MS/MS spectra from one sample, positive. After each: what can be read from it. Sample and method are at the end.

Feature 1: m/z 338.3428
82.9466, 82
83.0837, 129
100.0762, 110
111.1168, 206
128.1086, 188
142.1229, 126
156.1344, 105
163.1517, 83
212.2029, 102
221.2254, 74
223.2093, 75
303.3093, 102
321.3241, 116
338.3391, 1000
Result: Fragments with one fitting formula: 142.1229 C8H16NO+, 111.1168 C8H15+, 100.0762 C5H10NO+. Retention time: 707 s.

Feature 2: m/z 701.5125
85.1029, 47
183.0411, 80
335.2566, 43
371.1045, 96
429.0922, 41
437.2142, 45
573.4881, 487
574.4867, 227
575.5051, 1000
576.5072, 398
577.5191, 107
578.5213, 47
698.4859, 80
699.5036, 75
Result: Tentatively 1-palmitoyl-2-linoleoyl-glycero-3-phosphoethanol, CCCCCC=CCC=CCCCCCCCC(=O)OC(COC(=O)CCCCCCCCCCCCCCC)COP(=O)(O)OCC or a related isomer (C39H73O8P, [M+H]+). Likely class: Glycerophospholipids. Retention time: 705 s.
Assigned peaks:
- 577.5191 C37H69O4+
- 575.5051 C37H67O4+
- 573.4881 C37H65O4+
- 335.2566 C21H35O3+
- 183.0411 C5H12O5P+
Chance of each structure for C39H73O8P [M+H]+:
- 1-palmitoyl-2-linoleoyl-glycero-3-phosphoethanol, CCCCCC=CCC=CCCCCCCCC(=O)OC(COC(=O)CCCCCCCCCCCCCCC)COP(=O)(O)OCC (0.57)
- CCCCCC=CCC=CCCCCCCCC(=O)OCC(COP(=O)(O)OCC)OC(=O)CCCCCCCCCCCCCCC (0.09)
- not listed (0.34)

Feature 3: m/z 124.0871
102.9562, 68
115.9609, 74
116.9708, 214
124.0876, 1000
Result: Likely inorganic or metal-containing ion. Retention time: 704 s.

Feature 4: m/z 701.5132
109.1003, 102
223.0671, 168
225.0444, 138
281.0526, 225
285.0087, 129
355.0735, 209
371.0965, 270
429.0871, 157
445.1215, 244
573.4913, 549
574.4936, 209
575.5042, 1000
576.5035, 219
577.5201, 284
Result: Fragments with one fitting formula: 109.1003 C8H13+. Retention time: 706 s.

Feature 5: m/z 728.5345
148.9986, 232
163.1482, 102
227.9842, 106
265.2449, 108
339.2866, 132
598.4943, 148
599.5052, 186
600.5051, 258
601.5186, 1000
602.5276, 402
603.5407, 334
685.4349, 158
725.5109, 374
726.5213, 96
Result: Fragments with one fitting formula: 163.1482 C12H19+. Retention time: 705 s.

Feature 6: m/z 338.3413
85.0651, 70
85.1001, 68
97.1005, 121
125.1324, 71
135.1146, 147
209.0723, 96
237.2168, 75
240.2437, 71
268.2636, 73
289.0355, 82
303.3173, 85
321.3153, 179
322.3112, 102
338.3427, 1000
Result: Best ion formula, uncertain: C22H44NO+. Retention time: 708 s.

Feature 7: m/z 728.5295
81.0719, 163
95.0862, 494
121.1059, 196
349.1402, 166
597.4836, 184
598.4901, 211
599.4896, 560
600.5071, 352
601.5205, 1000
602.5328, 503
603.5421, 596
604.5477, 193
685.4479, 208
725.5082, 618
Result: Fragments with one fitting formula: 95.0862 C7H11+. Retention time: 704 s.

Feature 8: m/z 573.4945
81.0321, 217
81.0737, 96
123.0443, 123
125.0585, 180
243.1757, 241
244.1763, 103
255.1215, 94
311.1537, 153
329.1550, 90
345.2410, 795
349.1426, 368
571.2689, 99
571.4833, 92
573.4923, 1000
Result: Fragments with one fitting formula: 123.0443 C7H7O2+. Retention time: 704 s.

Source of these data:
MS platform: maXis 4G
Run type: blank
Method: maXis 4G LC-MS
Title: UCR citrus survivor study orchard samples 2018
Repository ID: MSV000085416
